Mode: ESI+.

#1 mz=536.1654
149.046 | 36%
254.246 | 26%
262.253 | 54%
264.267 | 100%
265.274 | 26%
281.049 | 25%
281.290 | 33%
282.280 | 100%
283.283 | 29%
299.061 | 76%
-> No confident match or formula. Retention 11.5 min.

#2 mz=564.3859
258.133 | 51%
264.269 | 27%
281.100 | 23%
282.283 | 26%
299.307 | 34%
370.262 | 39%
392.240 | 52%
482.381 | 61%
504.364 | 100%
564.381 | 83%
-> Precursor loses C2H4O2 to 504.364. Retention 9.4 min.

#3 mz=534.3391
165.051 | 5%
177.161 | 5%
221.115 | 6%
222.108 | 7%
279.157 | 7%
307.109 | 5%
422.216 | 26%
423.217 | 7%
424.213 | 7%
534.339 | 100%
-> Unknown. Retention 8.5 min.

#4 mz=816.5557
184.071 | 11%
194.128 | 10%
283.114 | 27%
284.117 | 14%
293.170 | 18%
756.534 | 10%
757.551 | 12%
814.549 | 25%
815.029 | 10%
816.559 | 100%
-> Tentative composition C47H79NO8P+. Retention 10.8 min.
Annotated peaks: 283.114: C21H15O+; 756.534: C45H75NO6P+ (loss of C2H4O2); 757.551: C46H78O6P+ (loss of CHNO2); 816.559: C47H79NO8P+ precursor

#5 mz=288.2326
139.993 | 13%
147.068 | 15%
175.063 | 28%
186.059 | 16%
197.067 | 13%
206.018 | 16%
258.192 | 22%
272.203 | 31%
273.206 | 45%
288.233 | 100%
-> Tentative composition C19H30NO+. Some main peaks are unassigned, so the spectrum may be mixed. Retention 8.9 min.

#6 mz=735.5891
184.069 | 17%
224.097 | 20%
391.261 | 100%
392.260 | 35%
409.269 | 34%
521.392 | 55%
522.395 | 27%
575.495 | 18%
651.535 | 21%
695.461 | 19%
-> Ranked ion formulas (unconfirmed): C43H79N2O7+ 0.10. Retention 11.8 min.

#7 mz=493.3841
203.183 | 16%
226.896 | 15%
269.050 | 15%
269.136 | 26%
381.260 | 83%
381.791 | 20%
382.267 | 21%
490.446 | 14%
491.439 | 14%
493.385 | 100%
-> Tentative composition C28H54NaO5+. A better scan would help confirm this. Retention 11.3 min.

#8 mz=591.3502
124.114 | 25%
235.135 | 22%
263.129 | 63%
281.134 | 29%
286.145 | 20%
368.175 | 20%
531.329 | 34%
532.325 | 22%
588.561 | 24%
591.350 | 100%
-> Precursor loses C2H4O2 to 531.329. Retention 9.1 min.

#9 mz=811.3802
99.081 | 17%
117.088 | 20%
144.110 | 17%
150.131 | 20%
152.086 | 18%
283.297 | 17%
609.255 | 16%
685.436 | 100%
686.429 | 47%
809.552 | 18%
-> Low-mass fragments fit 99.081 C6H11O+. Retention 12.9 min.

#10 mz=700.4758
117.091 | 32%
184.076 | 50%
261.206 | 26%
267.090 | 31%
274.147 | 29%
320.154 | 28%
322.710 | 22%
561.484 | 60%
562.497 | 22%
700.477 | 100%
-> No confident match or formula. Retention 10.4 min.

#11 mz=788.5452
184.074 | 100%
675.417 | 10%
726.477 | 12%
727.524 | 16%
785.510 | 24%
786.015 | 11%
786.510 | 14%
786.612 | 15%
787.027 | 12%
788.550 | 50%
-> Tentative composition C42H79NO10P+. Estimated probability 0.77. Retention 10.4 min.
Annotated peaks: 727.524: C41H76O8P+ (loss of CH3NO2); 788.550: C42H79NO10P+ precursor

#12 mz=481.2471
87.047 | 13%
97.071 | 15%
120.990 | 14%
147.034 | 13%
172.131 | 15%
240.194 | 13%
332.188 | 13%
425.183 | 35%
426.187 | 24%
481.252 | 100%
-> Precursor loses C4H8 to 425.183. Retention 9.1 min.

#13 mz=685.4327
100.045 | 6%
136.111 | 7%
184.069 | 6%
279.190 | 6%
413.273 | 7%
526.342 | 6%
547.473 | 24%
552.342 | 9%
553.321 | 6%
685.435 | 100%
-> The ion is C42H63NaO4P+. This ion alone may not settle the call. Retention 9.5 min.

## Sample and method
Organism listed for the study: Homo sapiens
Acquired on: maXis
Study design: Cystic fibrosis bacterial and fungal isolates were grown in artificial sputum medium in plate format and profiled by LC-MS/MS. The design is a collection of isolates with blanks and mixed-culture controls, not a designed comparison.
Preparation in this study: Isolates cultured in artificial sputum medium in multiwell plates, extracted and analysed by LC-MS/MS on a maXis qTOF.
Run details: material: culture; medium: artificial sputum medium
Study: CF Strains ASM Media
